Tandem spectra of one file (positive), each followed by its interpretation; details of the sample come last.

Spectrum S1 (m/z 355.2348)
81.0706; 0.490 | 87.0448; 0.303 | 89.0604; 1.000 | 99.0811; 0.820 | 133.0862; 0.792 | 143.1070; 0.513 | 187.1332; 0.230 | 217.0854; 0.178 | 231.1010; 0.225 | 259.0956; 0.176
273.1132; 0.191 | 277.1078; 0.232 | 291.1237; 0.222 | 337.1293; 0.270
C16H35O8+; most likely C16H34O8 as [M+H]+. No structure assigned. This scan alone may not settle the call. Confidence 0.78. RT 3.3 min.
Candidates for C16H34O8 [M+H]+, with the chance of each: 0.11 CCC(CO)(COCCOCCO)COCCOCCOCCO (in silico); 0.89 other
Peak formulas, by exact mass: 81.0706 = C6H9+; 87.0448 = C4H7O2+; 89.0604 = C4H9O2+; 99.0811 = C6H11O+; 133.0862 = C6H13O3+; 143.1070 = C8H15O2+; 187.1332 = C10H19O3+ loss of C6H16O5

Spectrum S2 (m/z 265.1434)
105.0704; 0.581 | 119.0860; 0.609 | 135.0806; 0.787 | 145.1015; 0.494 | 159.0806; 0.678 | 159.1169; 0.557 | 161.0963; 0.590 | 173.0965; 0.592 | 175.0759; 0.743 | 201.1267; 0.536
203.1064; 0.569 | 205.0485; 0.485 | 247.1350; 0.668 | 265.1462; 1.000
C15H21O4+; most likely C15H20O4 as [M+H]+. No structure assigned. Confidence 0.79. RT 3.1 min.
Peak formulas, by exact mass: 105.0704 = C8H9+ loss of C7H12O4; 119.0860 = C9H11+ loss of C6H10O4; 135.0806 = C9H11O+ loss of C6H10O3; 145.1015 = C11H13+ loss of C4H8O4; 159.0806 = C11H11O+ loss of C4H10O3; 159.1169 = C12H15+ loss of C3H6O4; 161.0963 = C11H13O+ loss of C4H8O3; 173.0965 = C12H13O+ loss of C3H8O3; 175.0759 = C11H11O2+ loss of C4H10O2; 203.1064 = C13H15O2+ loss of C2H6O2; 247.1350 = C15H19O3+ loss of H2O; 265.1462 = C15H21O4+ precursor

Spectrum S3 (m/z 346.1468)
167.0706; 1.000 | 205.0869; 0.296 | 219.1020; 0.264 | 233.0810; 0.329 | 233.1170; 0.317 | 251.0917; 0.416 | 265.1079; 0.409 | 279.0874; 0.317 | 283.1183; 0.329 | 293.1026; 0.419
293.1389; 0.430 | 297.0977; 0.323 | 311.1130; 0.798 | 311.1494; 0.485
Formula: undetermined. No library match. RT 3.3 min.

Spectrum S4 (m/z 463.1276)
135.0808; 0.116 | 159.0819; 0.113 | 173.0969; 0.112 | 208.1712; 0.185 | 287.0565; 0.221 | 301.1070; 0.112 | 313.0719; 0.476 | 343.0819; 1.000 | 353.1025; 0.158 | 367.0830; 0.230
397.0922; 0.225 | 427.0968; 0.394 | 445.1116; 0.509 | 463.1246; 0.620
Formula: undetermined. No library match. RT 3.4 min.

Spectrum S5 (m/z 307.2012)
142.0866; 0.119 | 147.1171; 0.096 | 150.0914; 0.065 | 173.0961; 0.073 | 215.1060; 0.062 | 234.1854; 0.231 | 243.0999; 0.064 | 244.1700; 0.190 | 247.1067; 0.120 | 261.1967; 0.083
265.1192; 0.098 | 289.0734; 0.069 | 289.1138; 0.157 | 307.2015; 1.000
Neutral losses: CH2O2 to 261.1967. Low-mass fragments fit 147.1171 C11H15+. Formula: undetermined. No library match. RT 3.2 min.

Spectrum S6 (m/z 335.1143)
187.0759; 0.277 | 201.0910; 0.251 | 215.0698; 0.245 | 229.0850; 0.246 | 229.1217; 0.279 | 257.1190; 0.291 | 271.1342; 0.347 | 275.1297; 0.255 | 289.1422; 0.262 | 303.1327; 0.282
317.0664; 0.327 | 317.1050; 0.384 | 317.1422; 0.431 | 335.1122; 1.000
Ion formula C17H19O7+; adduct and structure open. May be an in-source fragment. Confidence 0.96. RT 3.4 min.
Peak formulas, by exact mass: 187.0759 = C12H11O2+ loss of C5H8O5; 201.0910 = C13H13O2+ loss of C4H6O5; 257.1190 = C16H17O3+ loss of CH2O4; 317.1050 = C17H17O6+ loss of H2O; 335.1122 = C17H19O7+ precursor

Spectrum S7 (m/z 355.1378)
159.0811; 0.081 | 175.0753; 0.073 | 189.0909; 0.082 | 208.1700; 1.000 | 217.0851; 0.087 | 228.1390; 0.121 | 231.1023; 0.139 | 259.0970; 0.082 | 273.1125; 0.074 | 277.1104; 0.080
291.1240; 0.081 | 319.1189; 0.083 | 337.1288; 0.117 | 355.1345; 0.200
Best ion formula, uncertain: C17H23O8+. Another ion of the same compound would help confirm this. Much of the strong signal is not assigned to this ion. RT 3.3 min.

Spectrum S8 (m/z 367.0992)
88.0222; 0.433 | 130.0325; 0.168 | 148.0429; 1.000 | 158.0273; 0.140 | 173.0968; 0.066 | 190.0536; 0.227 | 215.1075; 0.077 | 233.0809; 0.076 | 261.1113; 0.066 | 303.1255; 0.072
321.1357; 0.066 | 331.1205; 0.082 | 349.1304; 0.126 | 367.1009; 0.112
Tentative formulas, best first: C16H20ClN4O2S+ (score 0.46, explains 76%). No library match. RT 3.3 min.

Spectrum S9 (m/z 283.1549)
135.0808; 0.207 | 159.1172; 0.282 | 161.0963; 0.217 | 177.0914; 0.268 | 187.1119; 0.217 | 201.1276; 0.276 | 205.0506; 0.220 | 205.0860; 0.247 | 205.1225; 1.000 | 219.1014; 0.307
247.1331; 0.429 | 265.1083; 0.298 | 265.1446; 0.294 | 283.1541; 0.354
Reads as calcium adduct ion (CaC12H28O3Na+). Confidence 0.55. RT 3.1 min.

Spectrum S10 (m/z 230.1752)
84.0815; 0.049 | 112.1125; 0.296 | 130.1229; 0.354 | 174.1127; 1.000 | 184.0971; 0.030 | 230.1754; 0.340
[M+H]+ of C12H23NO3, probably Icaridin, CCC(C)OC(=O)N1CCCCC1CCO. Likely class: Piperidines. Confidence 0.81. RT 3.1 min.
Candidates for C12H23NO3 [M+H]+, with the chance of each: 0.81 Icaridin, CCC(C)OC(=O)N1CCCCC1CCO; 0.19 other
Peak formulas, by exact mass: 84.0815 = C5H10N+ tetrahydropyridinium (piperidine type); 112.1125 = C7H14N+ loss of C5H10O3; 130.1229 = C7H16NO+ loss of C5H8O2; 174.1127 = C8H16NO3+ loss of C4H8; 230.1754 = C12H24NO3+ precursor

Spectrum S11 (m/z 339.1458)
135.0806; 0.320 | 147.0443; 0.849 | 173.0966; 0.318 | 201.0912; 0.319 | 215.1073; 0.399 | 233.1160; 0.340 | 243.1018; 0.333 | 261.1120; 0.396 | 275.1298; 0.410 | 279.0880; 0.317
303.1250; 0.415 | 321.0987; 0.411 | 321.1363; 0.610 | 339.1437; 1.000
C17H23O7+; most likely C17H22O7 as [M+H]+. No structure assigned. This scan alone may not settle the call. Confidence 0.85. RT 3.2 min.
Peak formulas, by exact mass: 135.0806 = C9H11O+; 147.0443 = C9H7O2+ loss of C8H16O5; 173.0966 = C12H13O+ loss of C5H10O6; 201.0912 = C13H13O2+ loss of C4H10O5; 215.1073 = C14H15O2+ loss of C3H8O5; 243.1018 = C15H15O3+ loss of C2H8O4; 261.1120 = C15H17O4+ loss of C2H6O3; 275.1298 = C16H19O4+ loss of CH2O2 + H2O; 279.0880 = C14H15O6+ loss of C3H8O; 303.1250 = C17H19O5+ loss of 2 H2O; 321.1363 = C17H21O6+ loss of H2O; 339.1437 = C17H23O7+ precursor

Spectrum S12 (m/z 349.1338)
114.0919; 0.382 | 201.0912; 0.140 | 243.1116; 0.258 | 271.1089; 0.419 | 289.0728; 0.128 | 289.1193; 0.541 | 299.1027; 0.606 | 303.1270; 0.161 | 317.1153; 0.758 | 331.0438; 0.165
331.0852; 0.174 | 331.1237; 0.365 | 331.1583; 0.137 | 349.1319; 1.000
Neutral losses: H2O to 331.1237. Low-mass fragments fit 114.0919 C6H12NO+. Formula: undetermined. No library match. RT 3.1 min.

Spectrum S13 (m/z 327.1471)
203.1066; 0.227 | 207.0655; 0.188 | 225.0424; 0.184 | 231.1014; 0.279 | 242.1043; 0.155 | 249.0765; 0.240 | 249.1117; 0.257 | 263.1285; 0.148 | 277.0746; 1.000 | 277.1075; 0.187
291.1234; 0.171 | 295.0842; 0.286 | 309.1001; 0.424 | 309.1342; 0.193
Formula: undetermined. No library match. RT 3.4 min.

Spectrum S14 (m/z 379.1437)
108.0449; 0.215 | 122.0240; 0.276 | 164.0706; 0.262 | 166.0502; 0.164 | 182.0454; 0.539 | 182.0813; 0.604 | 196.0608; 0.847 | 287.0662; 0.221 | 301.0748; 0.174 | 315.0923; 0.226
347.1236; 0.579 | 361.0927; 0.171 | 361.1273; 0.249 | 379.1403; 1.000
Reads as calcium adduct ion (CaC15H30NO5Cl+). Confidence 0.61. RT 3.3 min.

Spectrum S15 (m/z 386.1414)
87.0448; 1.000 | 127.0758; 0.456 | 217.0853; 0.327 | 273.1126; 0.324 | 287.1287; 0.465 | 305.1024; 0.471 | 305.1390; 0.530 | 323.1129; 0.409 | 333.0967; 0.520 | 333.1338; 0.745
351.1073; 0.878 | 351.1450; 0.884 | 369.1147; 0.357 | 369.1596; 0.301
Low-mass fragments fit 87.0448 C4H7O2+. Formula: undetermined. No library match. RT 3.2 min.

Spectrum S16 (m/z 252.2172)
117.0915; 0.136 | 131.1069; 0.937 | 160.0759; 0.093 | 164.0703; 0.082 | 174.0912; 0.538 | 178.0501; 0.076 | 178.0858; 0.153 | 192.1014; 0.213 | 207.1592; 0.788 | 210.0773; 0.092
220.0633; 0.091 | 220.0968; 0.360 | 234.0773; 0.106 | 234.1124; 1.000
Best ion formula, uncertain: C12H30NO4+. This scan alone may not settle the call. RT 3.4 min.

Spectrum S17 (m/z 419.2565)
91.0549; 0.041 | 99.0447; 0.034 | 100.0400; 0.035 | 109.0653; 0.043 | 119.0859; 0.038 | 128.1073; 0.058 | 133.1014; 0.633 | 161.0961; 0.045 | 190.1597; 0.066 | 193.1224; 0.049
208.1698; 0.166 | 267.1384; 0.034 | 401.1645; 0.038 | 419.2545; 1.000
Low-mass fragments fit 133.1014 C10H13+, 119.0859 C9H11+, 100.0400 C4H6NO2+, 99.0447 C5H7O2+, 91.0549 C7H7+. Tentative formulas, best first: C23H35N2O5+ (score 0.24, explains 88%). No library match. RT 3.4 min.

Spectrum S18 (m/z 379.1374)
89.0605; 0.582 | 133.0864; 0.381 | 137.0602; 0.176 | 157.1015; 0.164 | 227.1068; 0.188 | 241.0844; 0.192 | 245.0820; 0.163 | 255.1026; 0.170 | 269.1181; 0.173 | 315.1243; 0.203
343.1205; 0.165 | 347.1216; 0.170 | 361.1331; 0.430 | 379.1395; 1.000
C19H23O8+; most likely C19H22O8 as [M+H]+. No structure assigned. This scan alone may not settle the call. Confidence 0.75. RT 3.4 min.
Peak formulas, by exact mass: 89.0605 = C4H9O2+; 133.0864 = C6H13O3+; 137.0602 = C8H9O2+; 157.1015 = C12H13+; 227.1068 = C15H15O2+ loss of C4H8O6; 245.0820 = C14H13O4+ loss of C5H10O4; 255.1026 = C16H15O3+ loss of C3H8O5; 269.1181 = C17H17O3+ loss of C2H6O5; 315.1243 = C18H19O5+ loss of CH2O2 + H2O; 343.1205 = C19H19O6+ loss of 2 H2O; 379.1395 = C19H23O8+ precursor

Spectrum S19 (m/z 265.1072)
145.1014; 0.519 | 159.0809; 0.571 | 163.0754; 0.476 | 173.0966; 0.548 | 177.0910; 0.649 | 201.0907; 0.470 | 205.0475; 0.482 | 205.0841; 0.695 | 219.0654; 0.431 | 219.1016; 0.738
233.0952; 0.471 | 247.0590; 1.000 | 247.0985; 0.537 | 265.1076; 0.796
Ion formula C14H17O5+; adduct and structure open. Confidence 0.99. RT 3.2 min.
Peak formulas, by exact mass: 145.1014 = C11H13+ loss of C3H4O5; 159.0809 = C11H11O+ loss of C3H6O4; 163.0754 = C10H11O2+ loss of C4H6O3; 173.0966 = C12H13O+ loss of C2H4O4; 177.0910 = C11H13O2+ loss of C3H4O3; 201.0907 = C13H13O2+ loss of CH2O2 + H2O; 219.0654 = C12H11O4+ loss of C2H6O; 219.1016 = C13H15O3+ loss of CH2O2; 247.0985 = C14H15O4+ loss of H2O; 265.1076 = C14H17O5+ precursor

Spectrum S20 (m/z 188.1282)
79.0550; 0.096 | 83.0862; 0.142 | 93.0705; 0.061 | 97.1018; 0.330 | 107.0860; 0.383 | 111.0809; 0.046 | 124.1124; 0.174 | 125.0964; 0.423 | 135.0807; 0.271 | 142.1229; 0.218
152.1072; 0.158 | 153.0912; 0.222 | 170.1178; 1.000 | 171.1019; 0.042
[M+H]+ of C9H17NO3; best candidate, uncertain: 9-amino-9-oxononanoic acid, NC(=O)CCCCCCCC(=O)O. Likely class: Fatty Acyls. Confidence 0.53. RT 3.2 min.
Candidates for C9H17NO3 [M+H]+, with the chance of each: 0.53 9-amino-9-oxononanoic acid, NC(=O)CCCCCCCC(=O)O; 0.07 8-amino-7-oxononanoic acid, CC(N)C(=O)CCCCCC(=O)O; 0.05 8-amino-2-methyl-8-oxooctanoic acid, CC(CCCCCC(N)=O)C(=O)O; 0.35 other
Peak formulas, by exact mass: 79.0550 = C6H7+ loss of C3H11NO3; 83.0862 = C6H11+ loss of C3H7NO3; 93.0705 = C7H9+ loss of C2H9NO3; 97.1018 = C7H13+ loss of C2H5NO3; 107.0860 = C8H11+ loss of CH7NO3; 111.0809 = C7H11O+ loss of C2H7NO2; 124.1124 = C8H14N+ loss of CH2O2 + H2O; 125.0964 = C8H13O+ loss of CH5NO2; 135.0807 = C9H11O+ loss of 2 H2O + NH3; 142.1229 = C8H16NO+ loss of CH2O2; 152.1072 = C9H14NO+ loss of 2 H2O; 153.0912 = C9H13O2+ loss of H2O + NH3; 170.1178 = C9H16NO2+ loss of H2O; 171.1019 = C9H15O3+ loss of NH3

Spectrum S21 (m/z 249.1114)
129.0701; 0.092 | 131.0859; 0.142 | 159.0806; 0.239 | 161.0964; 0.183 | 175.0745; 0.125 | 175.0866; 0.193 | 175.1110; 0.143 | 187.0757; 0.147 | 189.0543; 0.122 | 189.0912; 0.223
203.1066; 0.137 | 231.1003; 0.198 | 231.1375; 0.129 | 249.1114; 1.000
Neutral losses: CH2O2 to 203.1066, C2H4O2 to 189.0912, C2H2O3 to 175.1110. Low-mass fragments fit 131.0859 C10H11+, 129.0701 C10H9+. Formula: undetermined. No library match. RT 3.4 min.

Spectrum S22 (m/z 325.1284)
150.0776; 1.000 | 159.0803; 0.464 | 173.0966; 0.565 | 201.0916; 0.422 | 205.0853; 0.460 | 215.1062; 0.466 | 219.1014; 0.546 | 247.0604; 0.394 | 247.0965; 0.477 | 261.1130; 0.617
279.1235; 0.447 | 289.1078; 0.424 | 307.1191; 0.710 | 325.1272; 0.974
Neutral losses: H2O to 307.1191, 2 H2O to 289.1078, CH2O2 to 279.1235, CH2O2 + H2O to 261.1130. Formula: undetermined. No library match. RT 3.3 min.

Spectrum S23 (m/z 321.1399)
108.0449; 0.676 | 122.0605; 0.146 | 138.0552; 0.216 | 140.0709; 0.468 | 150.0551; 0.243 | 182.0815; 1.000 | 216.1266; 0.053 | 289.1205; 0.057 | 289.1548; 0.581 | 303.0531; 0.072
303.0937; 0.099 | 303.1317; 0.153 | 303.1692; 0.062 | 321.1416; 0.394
Neutral losses: H2O to 303.1317. Low-mass fragments fit 108.0449 C6H6NO+. Formula: undetermined. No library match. RT 3.1 min.

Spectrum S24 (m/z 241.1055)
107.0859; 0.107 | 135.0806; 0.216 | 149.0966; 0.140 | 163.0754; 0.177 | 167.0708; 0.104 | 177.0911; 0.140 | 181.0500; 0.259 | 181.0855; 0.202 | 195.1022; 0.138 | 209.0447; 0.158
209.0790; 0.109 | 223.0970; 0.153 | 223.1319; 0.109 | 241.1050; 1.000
Neutral losses: H2O to 223.0970, CH4O to 209.0790, C2H4O2 to 181.0855, CH2O2 + H2O to 177.0911. Low-mass fragments fit 107.0859 C8H11+. Formula: undetermined. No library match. RT 3.2 min.

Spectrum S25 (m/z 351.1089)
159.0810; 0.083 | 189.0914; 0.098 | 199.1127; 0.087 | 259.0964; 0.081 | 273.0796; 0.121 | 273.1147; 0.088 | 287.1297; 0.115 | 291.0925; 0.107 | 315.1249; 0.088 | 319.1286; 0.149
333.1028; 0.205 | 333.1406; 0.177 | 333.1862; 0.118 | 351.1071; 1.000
Ion formula C17H19O8+; adduct and structure open. This scan alone may not settle the call. RT 3.1 min.

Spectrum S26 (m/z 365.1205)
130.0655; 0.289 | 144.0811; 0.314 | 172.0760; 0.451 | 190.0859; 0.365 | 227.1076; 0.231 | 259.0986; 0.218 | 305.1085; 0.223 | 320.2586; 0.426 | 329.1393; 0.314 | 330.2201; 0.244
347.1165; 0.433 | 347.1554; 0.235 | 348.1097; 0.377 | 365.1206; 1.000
Best ion formula, uncertain: C16H22NaO8+. Another ion of the same compound would help confirm this. RT 3.1 min.

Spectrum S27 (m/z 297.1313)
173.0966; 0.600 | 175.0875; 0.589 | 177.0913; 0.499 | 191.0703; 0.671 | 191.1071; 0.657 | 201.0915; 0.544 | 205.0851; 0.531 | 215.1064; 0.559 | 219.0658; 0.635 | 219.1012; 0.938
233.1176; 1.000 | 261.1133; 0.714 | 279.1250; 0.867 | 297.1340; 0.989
C15H21O6+; most likely C15H20O6 as [M+H]+. No structure assigned. Confidence 0.89. RT 3.3 min.
Peak formulas, by exact mass: 173.0966 = C12H13O+ loss of C3H8O5; 177.0913 = C11H13O2+ loss of C4H8O4; 191.0703 = C11H11O3+ loss of C4H10O3; 191.1071 = C12H15O2+ loss of C3H6O4; 201.0915 = C13H13O2+ loss of C2H8O4; 215.1064 = C14H15O2+ loss of CH6O4; 219.0658 = C12H11O4+ loss of C3H10O2; 233.1176 = C14H17O3+ loss of CH2O2 + H2O; 261.1133 = C15H17O4+ loss of 2 H2O; 279.1250 = C15H19O5+ loss of H2O; 297.1340 = C15H21O6+ precursor

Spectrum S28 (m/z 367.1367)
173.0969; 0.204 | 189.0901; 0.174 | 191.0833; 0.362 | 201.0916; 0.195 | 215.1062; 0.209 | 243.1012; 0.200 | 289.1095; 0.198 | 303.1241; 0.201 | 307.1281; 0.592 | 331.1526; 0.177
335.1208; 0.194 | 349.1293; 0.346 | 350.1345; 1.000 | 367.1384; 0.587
Formula: undetermined. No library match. RT 3.4 min.

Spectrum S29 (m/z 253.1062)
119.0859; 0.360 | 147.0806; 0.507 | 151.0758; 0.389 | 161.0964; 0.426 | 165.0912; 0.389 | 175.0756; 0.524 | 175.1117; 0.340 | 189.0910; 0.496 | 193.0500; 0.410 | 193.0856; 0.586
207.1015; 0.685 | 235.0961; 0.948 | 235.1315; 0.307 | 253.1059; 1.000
Neutral losses: H2O to 235.0961, CH2O2 to 207.1015, C2H4O2 to 193.0856, CH2O2 + H2O to 189.0910. Low-mass fragments fit 119.0859 C9H11+. Formula: undetermined. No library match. RT 3.3 min.

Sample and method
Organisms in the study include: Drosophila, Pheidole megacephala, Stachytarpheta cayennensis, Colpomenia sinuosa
Instrument: Q Exactive
Preparation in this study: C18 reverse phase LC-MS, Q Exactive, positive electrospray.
Material: seawater dissolved organic matter
Extract: methanol (100%)
Latitude and longitude as deposited: 21.62 N, 158.02 W
Method: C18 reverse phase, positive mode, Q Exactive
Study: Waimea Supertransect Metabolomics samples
